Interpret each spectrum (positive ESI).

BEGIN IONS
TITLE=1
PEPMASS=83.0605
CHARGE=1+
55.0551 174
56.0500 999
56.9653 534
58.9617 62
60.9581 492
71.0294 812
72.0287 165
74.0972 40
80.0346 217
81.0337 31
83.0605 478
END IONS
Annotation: Ion formula C4H7N2+; adduct and structure open. A better scan would help confirm this. Some main peaks are unassigned, so the spectrum may be mixed. tR 228 s.

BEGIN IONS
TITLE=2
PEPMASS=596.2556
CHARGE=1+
81.0700 73 C6H9+
95.0855 71 C7H11+
105.0699 54 C8H9+
107.0856 97 C8H11+
119.0857 56 C9H11+
121.1013 53 C9H13+
126.0221 888 C2H8NO3S+
131.0857 55 C10H11+
133.1014 59 C10H13+
135.1171 56 C10H15+
145.1013 82 C11H13+
147.1170 67 C11H15+
157.1012 74 C12H13+
159.1168 146 C12H15+
161.1325 55 C12H17+
171.1169 61 C13H15+
183.1171 70 C14H15+
185.1327 95 C14H17+
199.1484 165 C15H19+
208.0639 261 C7H14NO4S+
209.1326 323 C16H17+
210.1361 53
211.1485 79 C16H19+
213.1640 161 C16H21+
225.1637 80 C17H21+
227.1432 273 C16H19O+
227.1785 119 C17H23+
241.1949 77 C18H25+
319.2415 365 C24H31+
320.2451 98
337.2521 724 C24H33O+
338.2554 197
462.2675 999
463.2709 330
464.2707 68
480.2781 111
END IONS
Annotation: Tentatively 3-Sulfocholyltaurine, CC(CCC(=O)NCCS(=O)(=O)O)C1CCC2C3C(O)CC4CC(OS(=O)(=O)O)CCC4(C)C3CC(O)C12C or a related isomer (C26H45NO10S2, [M+H]+). tR 210 s.
Chance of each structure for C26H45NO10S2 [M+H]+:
  3-Sulfocholyltaurine, CC(CCC(=O)NCCS(=O)(=O)O)C1CCC2C3C(O)CC4CC(OS(=O)(=O)O)CCC4(C)C3CC(O)C12C (0.40)
  CC(CCC(=O)NCCS(=O)(=O)O)C1CCC2C3C(OS(=O)(=O)O)CC4CC(O)CCC4(C)C3CC(O)C12C (0.13)
  CC(CCC(=O)NCCS(=O)(=O)O)C1CCC2C3C(OS(=O)(=O)O)C(O)C4CC(O)CCC4(C)C3CCC12C (0.06)
  not listed (0.41)

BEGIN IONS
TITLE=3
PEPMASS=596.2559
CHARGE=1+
81.0701 57 C6H9+
85.0648 52 C5H9O+
95.0856 67 C7H11+
105.0700 51 C8H9+
107.0855 97 C8H11+
119.0857 63 C9H11+
121.1013 58 C9H13+
126.0221 847 C2H8NO3S+
131.0857 51 C10H11+
133.1014 55 C10H13+
145.1013 74 C11H13+
147.1170 64 C11H15+
157.1013 67 C12H13+
159.1168 135 C12H15+
161.1325 58 C12H17+
171.1168 61 C13H15+
183.1171 55 C14H15+
185.1328 80 C14H17+
199.1485 153 C15H19+
208.0639 253 C7H14NO4S+
209.1326 288 C16H17+
210.1364 54
211.1485 69 C16H19+
213.1639 152 C16H21+
225.1638 60 C17H21+
227.1432 286 C16H19O+
227.1785 132 C17H23+
241.1949 81 C18H25+
319.2415 352 C24H31+
320.2448 93
337.2521 701 C24H33O+
338.2553 182
462.2675 999
463.2709 327
464.2758 110
480.2773 123 C22H42NO10+
END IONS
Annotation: Tentatively 3-Sulfocholyltaurine, CC(CCC(=O)NCCS(=O)(=O)O)C1CCC2C3C(O)CC4CC(OS(=O)(=O)O)CCC4(C)C3CC(O)C12C or a related isomer (C26H45NO10S2, [M+H]+). Class: Steroids and steroid derivatives. tR 220 s.
Chance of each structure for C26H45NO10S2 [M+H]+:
  3-Sulfocholyltaurine, CC(CCC(=O)NCCS(=O)(=O)O)C1CCC2C3C(O)CC4CC(OS(=O)(=O)O)CCC4(C)C3CC(O)C12C (0.40)
  CC(CCC(=O)NCCS(=O)(=O)O)C1CCC2C3C(OS(=O)(=O)O)CC4CC(O)CCC4(C)C3CC(O)C12C (0.13)
  CC(CCC(=O)NCCS(=O)(=O)O)C1CCC2C3C(OS(=O)(=O)O)C(O)C4CC(O)CCC4(C)C3CCC12C (0.06)
  not listed (0.41)

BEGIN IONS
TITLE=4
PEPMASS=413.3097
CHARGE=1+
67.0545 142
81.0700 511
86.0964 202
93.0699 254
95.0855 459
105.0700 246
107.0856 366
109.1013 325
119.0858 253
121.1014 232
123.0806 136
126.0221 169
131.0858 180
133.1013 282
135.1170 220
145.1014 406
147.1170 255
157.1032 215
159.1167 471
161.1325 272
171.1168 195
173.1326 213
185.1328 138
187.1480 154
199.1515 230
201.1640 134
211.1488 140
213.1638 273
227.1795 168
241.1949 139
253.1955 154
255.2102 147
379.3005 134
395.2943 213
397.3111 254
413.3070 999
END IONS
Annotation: Fragments with one fitting formula: 173.1326 C13H17+, 171.1168 C13H15+, 161.1325 C12H17+, 159.1167 C12H15+, 147.1170 C11H15+, 145.1014 C11H13+, 135.1170 C10H15+, 133.1013 C10H13+, 131.0858 C10H11+, 121.1014 C9H13+, 119.0858 C9H11+, 109.1013 C8H13+, 107.0856 C8H11+, 105.0700 C8H9+, 95.0855 C7H11+, 93.0699 C7H9+, 86.0964 C5H12N+, 81.0700 C6H9+, 67.0545 C5H7+. Possible markers: 86.0964 (leucine or isoleucine immonium). tR 234 s.

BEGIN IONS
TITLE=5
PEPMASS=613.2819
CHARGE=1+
81.0700 37
86.0973 38
107.0868 39
119.0858 38
126.0221 440 C2H8NO3S+
126.0565 36
147.1171 31
159.1168 84 C12H15+
161.1349 36
185.1328 38
199.1485 93 C15H19+
208.0640 152 C7H14NO4S+
209.1326 168
210.1361 32
211.1485 35
213.1673 87 C13H25S+
225.1673 31
227.1432 174 C16H19O+
227.1830 67 C14H27S+
229.1593 32
241.1948 46 C18H25+
319.2416 231
320.2449 61
337.2521 504
338.2559 145
462.2675 999
463.2709 317
464.2680 61 C22H42NO7S+
480.2783 349
481.2819 109
498.2894 175 C23H48NO6S2+
499.2930 55
516.2986 61 C26H46NO7S+ (loss of H3NO3S)
END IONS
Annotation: Tentatively 3-Sulfocholyltaurine, CC(CCC(=O)NCCS(=O)(=O)O)C1CCC2C3C(O)CC4CC(OS(=O)(=O)O)CCC4(C)C3CC(O)C12C or a related isomer (C26H45NO10S2, [M+NH4]+). Class: Steroids and steroid derivatives. tR 213 s.
Chance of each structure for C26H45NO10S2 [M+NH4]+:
  3-Sulfocholyltaurine, CC(CCC(=O)NCCS(=O)(=O)O)C1CCC2C3C(O)CC4CC(OS(=O)(=O)O)CCC4(C)C3CC(O)C12C (0.28)
  CC(CCC(=O)NCCS(=O)(=O)O)C1CCC2C3C(OS(=O)(=O)O)CC4CC(O)CCC4(C)C3CC(O)C12C (0.14)
  CC(CCC(=O)NCCS(=O)(=O)O)C1CCC2C3C(O)CC4CC(O)CCC4(C)C3CC(OS(=O)(=O)O)C12C (in silico) (0.03)
  not listed (0.55)

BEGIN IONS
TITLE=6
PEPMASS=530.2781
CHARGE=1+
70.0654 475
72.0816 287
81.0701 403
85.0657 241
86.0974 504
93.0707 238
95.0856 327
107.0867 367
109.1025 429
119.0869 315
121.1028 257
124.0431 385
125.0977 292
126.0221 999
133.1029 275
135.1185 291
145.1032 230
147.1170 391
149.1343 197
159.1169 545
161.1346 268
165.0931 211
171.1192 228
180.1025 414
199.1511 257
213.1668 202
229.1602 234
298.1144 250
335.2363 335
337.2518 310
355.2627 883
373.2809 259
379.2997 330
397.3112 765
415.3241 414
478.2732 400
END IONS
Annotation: Fragments with one fitting formula: 159.1169 C12H15+, 147.1170 C11H15+, 107.0867 C8H11+, 95.0856 C7H11+, 93.0707 C7H9+, 86.0974 C5H12N+, 85.0657 C5H9O+, 81.0701 C6H9+, 72.0816 C4H10N+, 70.0654 C4H8N+. Possible markers: 86.0974 (leucine or isoleucine immonium), 70.0654 (proline immonium). tR 223 s.

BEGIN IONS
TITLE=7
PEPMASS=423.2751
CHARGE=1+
81.0700 220 C6H9+
93.0698 130 C7H9+
95.0855 334 C7H11+
105.0699 140 C8H9+
107.0856 195 C8H11+
109.1012 157 C8H13+
119.0858 165 C9H11+
121.1013 138 C9H13+
126.0221 129
131.0858 128 C10H11+
133.1015 131 C10H13+
135.1172 159 C10H15+
145.1013 176 C11H13+
147.1172 187 C11H15+
157.1013 263 C12H13+
159.1167 278 C12H15+
175.1118 137 C12H15O+
185.1326 252 C14H17+
197.1328 138 C15H17+
209.1328 156 C16H17+
211.1483 139 C16H19+
213.1637 147 C16H21+
333.2208 134 C24H29O+ (loss of H10O5)
335.2365 288
341.2475 200 C23H33O2+ (loss of CH6O4)
351.2318 572 C24H31O2+ (loss of H8O4)
352.2346 192
353.2473 848
369.2423 919 C24H33O3+ (loss of 3 H2O)
370.2455 287
371.2580 999
387.2531 948 C24H35O4+ (loss of 2 H2O)
388.2562 310
389.2673 164
405.2637 907 C24H37O5+ (loss of H2O)
406.2677 298
END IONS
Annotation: Tentative composition C24H39O6+. tR 222 s.
Chance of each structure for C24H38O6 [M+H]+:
  CC(CCC(=O)O)C1CCC2C3C(=O)C(O)C4CC(O)CCC4(C)C3CC(O)C12C (0.08)
  CC(CCC(=O)O)C1CCC2C3C(O)CC4CC(O)CCC4(C)C3C(=O)C(O)C12C (0.07)
  not listed (0.85)

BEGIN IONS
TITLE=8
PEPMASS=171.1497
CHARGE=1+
55.0547 98 C4H7+
67.0551 49 C5H7+
69.0707 52 C5H9+
72.0447 564 C3H6NO+ (loss of C6H13N)
83.0857 159 C6H11+ (loss of C3H8N2O)
89.0710 879 C3H9N2O+ (loss of C6H10)
107.0867 44 C8H11+ (loss of CH8N2O)
109.1014 76 C8H13+ (loss of CH6N2O)
117.0707 26
122.0193 120
131.0873 93
143.0874 49
145.1033 55
148.9789 61
150.0144 225
171.1492 999 precursor
END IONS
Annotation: [M+H]+ of C9H18N2O; best candidate, uncertain: 3-Cyclohexyl-1,1-dimethylurea, CN(C)C(=O)NC1CCCCC1. tR 235 s.
Chance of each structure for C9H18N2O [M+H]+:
  3-Cyclohexyl-1,1-dimethylurea, CN(C)C(=O)NC1CCCCC1 (0.62)
  not listed (0.38)

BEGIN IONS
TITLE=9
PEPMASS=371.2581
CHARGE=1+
81.0700 199 C6H9+
93.0699 142 C7H9+
95.0855 525 C7H11+
101.0598 106 C5H9O2+
105.0699 160 C8H9+
107.0856 200 C8H11+
109.1012 129 C8H13+
119.0857 200 C9H11+
121.1013 145 C9H13+
131.0857 142 C10H11+
133.1014 185 C10H13+
135.1171 138 C10H15+
145.1014 218 C11H13+
147.1170 185 C11H15+
157.1013 176 C12H13+
159.1168 324 C12H15+
161.1325 152 C12H17+
169.1013 103 C13H13+
171.1169 123 C13H15+
173.1326 141 C13H17+
185.1327 141 C14H17+
197.1328 202 C15H17+
199.1484 143 C15H19+
211.1483 311 C16H19+
213.1640 235 C16H21+
225.1638 106 C17H21+
229.1585 122 C16H21O+
247.1691 117 C16H23O2+
252.1870 97
253.1942 114 C19H25+
335.2364 306 C24H31O+ (loss of 2 H2O)
337.2516 101
353.2474 903 C24H33O2+ (loss of H2O)
354.2502 268
355.2629 999
371.2580 659 precursor
END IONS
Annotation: Ion formula C24H35O3+; adduct and structure open. tR 217 s.

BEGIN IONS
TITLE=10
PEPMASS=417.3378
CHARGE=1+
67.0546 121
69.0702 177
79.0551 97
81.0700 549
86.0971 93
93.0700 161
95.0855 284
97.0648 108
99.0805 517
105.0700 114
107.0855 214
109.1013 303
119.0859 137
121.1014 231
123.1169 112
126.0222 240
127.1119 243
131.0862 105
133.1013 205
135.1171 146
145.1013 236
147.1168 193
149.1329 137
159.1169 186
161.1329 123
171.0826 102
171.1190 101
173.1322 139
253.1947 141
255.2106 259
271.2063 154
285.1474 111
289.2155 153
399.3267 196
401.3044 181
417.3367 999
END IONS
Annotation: Neutral losses: H2O to 399.3267. Fragments with one fitting formula: 173.1322 C13H17+, 161.1329 C12H17+, 159.1169 C12H15+, 149.1329 C11H17+, 147.1168 C11H15+, 145.1013 C11H13+, 135.1171 C10H15+, 133.1013 C10H13+, 131.0862 C10H11+, 123.1169 C9H15+, 121.1014 C9H13+, 119.0859 C9H11+, 109.1013 C8H13+, 107.0855 C8H11+, 105.0700 C8H9+, 95.0855 C7H11+, 93.0700 C7H9+, 86.0971 C5H12N+, 81.0700 C6H9+, 79.0551 C6H7+, 69.0702 C5H9+, 67.0546 C5H7+. Possible markers: 86.0971 (leucine or isoleucine immonium). tR 221 s.

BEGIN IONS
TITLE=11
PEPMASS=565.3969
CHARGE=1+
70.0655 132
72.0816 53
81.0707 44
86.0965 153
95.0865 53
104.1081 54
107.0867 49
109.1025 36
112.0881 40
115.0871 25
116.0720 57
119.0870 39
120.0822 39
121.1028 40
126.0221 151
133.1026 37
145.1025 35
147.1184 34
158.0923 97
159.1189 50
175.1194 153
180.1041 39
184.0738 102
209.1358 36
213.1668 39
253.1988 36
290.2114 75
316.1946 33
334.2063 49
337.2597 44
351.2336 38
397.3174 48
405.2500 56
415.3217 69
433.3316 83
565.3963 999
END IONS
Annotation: Fragments with one fitting formula: 115.0871 C5H11N2O+, 104.1081 C5H14NO+, 95.0865 C7H11+, 86.0965 C5H12N+, 81.0707 C6H9+, 72.0816 C4H10N+, 70.0655 C4H8N+. Possible markers: 104.1081 (choline), 70.0655 (proline immonium). tR 213 s.

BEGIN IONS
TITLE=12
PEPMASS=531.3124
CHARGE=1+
86.0965 133 C5H12N+
95.0855 91 C7H11+
107.0856 74 C8H11+
109.1012 69 C8H13+
121.1027 71
126.0222 999 C2H8NO3S+
145.1014 95 C11H13+
147.1171 71 C11H15+
157.1012 88 C12H13+
159.1170 128 C12H15+
185.1356 79 C11H21S+
199.1487 148 C15H19+
208.0640 250 C7H14NO4S+
209.1327 221
211.1483 98 C16H19+
213.1640 93 C16H21+
225.1638 92 C17H21+
227.1432 298 C16H19O+
229.1588 91 C16H21O+
235.1482 96
253.1586 117
317.2262 178
319.2418 230
335.2365 602
336.2398 156
337.2521 455
353.2469 118
406.1501 141
460.2522 323 C26H38NO4S+ (loss of H9NO3)
461.2554 115
462.2673 633
478.2626 530 C26H40NO5S+ (loss of 2 H2O + NH3)
479.2664 200
480.2783 421
496.2738 117 C26H42NO6S+ (loss of H2O + NH3)
514.2841 103 C26H44NO7S+ (loss of NH3)
END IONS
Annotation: Tentative composition C26H47N2O7S+. Class: Steroids and steroid derivatives. tR 211 s.
Chance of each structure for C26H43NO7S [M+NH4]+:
  CC(CCC(=O)NCCS(=O)(=O)O)C1CCC2C3C(=O)C(O)C4CC(O)CCC4(C)C3CCC12C (in silico) (0.14)
  not listed (0.86)

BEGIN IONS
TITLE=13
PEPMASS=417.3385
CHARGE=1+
67.0546 47 C5H7+
69.0702 94 C5H9+
81.0700 333 C6H9+
86.0966 65
93.0708 64 C7H9+
95.0856 115 C7H11+
99.0804 347 C6H11O+
105.0700 58 C8H9+
107.0856 100 C8H11+
109.1013 169 C8H13+
113.0962 44 C7H13O+
119.0856 52 C9H11+
120.0812 74
121.1015 88 C9H13+
123.0805 50 C8H11O+
126.0238 57
127.1119 167 C8H15O+
133.1014 83 C10H13+
135.1169 59 C10H15+
145.1015 81 C11H13+
147.1172 79 C11H15+
149.1324 74 C11H17+
159.1171 86 C12H15+
161.1323 61 C12H17+
173.1330 51 C13H17+
253.1949 73
255.2105 104 C19H27+
271.2051 129 C19H27O+
273.2207 94 C19H29O+
289.2156 81 C19H29O2+
294.1357 999
295.1394 184
301.2518 57 C21H33O+
381.3169 45 C27H41O+ (loss of 2 H2O)
399.3284 59 C27H43O2+ (loss of H2O)
417.3369 648 precursor
END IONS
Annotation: Ion formula C27H45O3+; adduct and structure open. Class: Steroids and steroid derivatives. tR 207 s.

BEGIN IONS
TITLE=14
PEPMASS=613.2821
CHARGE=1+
81.0707 38
86.0964 46 C5H12N+
93.0701 36
107.0855 44 C8H11+
126.0221 480 C2H8NO3S+
126.0551 120 C6H8NO2+
133.1031 46
145.1013 40 C11H13+
147.1188 34
159.1189 85
161.1326 36
180.1019 118 C10H14NO2+
184.0738 39
185.1328 50 C14H17+
199.1483 87 C15H19+
204.0866 79
208.0639 172 C7H14NO4S+
209.1327 180
211.1497 43 C16H19+
213.1641 90 C16H21+
225.1636 40
227.1431 186 C16H19O+
227.1827 77 C14H27S+
241.1961 43 C18H25+
319.2416 269
320.2448 76
337.2521 526
338.2551 162
462.2673 999 C22H40NO9+
463.2707 355
464.2706 81
480.2780 310
481.2816 113
498.2887 162 C23H48NO6S2+
499.2913 64
516.3007 56 C26H46NO7S+ (loss of H3NO3S)
END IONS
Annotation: Tentatively 3-Sulfocholyltaurine, CC(CCC(=O)NCCS(=O)(=O)O)C1CCC2C3C(O)CC4CC(OS(=O)(=O)O)CCC4(C)C3CC(O)C12C or a related isomer (C26H45NO10S2, [M+NH4]+). Class: Steroids and steroid derivatives. tR 235 s.
Chance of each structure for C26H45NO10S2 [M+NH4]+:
  3-Sulfocholyltaurine, CC(CCC(=O)NCCS(=O)(=O)O)C1CCC2C3C(O)CC4CC(OS(=O)(=O)O)CCC4(C)C3CC(O)C12C (0.28)
  CC(CCC(=O)NCCS(=O)(=O)O)C1CCC2C3C(OS(=O)(=O)O)CC4CC(O)CCC4(C)C3CC(O)C12C (0.14)
  CC(CCC(=O)NCCS(=O)(=O)O)C1CCC2C3C(O)CC4CC(O)CCC4(C)C3CC(OS(=O)(=O)O)C12C (in silico) (0.03)
  not listed (0.55)

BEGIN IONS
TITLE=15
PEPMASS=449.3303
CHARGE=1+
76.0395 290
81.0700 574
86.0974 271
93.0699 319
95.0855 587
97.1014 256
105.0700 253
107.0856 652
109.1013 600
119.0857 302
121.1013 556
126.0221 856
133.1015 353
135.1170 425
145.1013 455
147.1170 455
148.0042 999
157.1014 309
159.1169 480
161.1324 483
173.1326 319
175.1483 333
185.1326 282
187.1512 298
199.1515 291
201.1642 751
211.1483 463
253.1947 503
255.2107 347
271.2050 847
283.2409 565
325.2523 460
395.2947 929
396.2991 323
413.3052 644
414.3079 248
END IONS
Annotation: Fragments with one fitting formula: 173.1326 C13H17+, 161.1324 C12H17+, 159.1169 C12H15+, 157.1014 C12H13+, 147.1170 C11H15+, 145.1013 C11H13+, 135.1170 C10H15+, 133.1015 C10H13+, 121.1013 C9H13+, 119.0857 C9H11+, 109.1013 C8H13+, 107.0856 C8H11+, 105.0700 C8H9+, 97.1014 C7H13+, 95.0855 C7H11+, 93.0699 C7H9+, 86.0974 C5H12N+, 81.0700 C6H9+, 76.0395 C2H6NO2+. Possible markers: 86.0974 (leucine or isoleucine immonium). tR 216 s.

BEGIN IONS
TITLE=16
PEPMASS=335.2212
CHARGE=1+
81.0701 397 C6H9+
91.0551 170 C7H7+
93.0699 291 C7H9+
95.0855 520 C7H11+
105.0699 223 C8H9+
107.0858 293 C8H11+
109.1013 477 C8H13+
119.0857 352 C9H11+
121.1014 307 C9H13+
123.1170 192 C9H15+
124.0759 247
131.0858 190 C10H11+
133.1015 291 C10H13+
135.1169 248 C10H15+
137.0980 208
145.1014 240 C11H13+
147.1170 393 C11H15+
149.0963 183 C10H13O+
149.1326 222 C11H17+
159.1168 329 C12H15+
164.0705 337
165.0911 999 C10H13O2+
171.1169 242 C13H15+
173.1326 188 C13H17+
193.1255 284
208.0969 218
241.1952 463 C18H25+ (loss of C2H6O4)
253.1946 288 C19H25+ (loss of CH6O4)
259.2052 812 C18H27O+ (loss of C2H4O3)
260.2085 210
271.2094 480
273.2245 176
287.2000 522 C19H27O2+ (loss of CH4O2)
289.2156 537 C19H29O2+ (loss of CH2O2)
305.2104 684 C19H29O3+ (loss of CH2O)
317.2174 308
END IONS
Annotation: Likely formula C20H30O4 ([M+H]+, ion C20H31O4+). tR 208 s.

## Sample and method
Species: Mus musculus
Acquired on: Q-Exactive
Preparation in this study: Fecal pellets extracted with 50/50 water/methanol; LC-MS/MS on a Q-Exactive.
Treatment: intermittent hypoxia (IHH)
Extract: 50/50 water/methanol
Material: feces
Genotype: LDLR knockout
Latitude and longitude as deposited: 32.84 N, 117.26 W
Setting: In chamber
Time: collection 4
Cage: 10
Medium: high-fat diet
Dose: 4 weeks
Title: Mouse Fecal Metabolites
Accession: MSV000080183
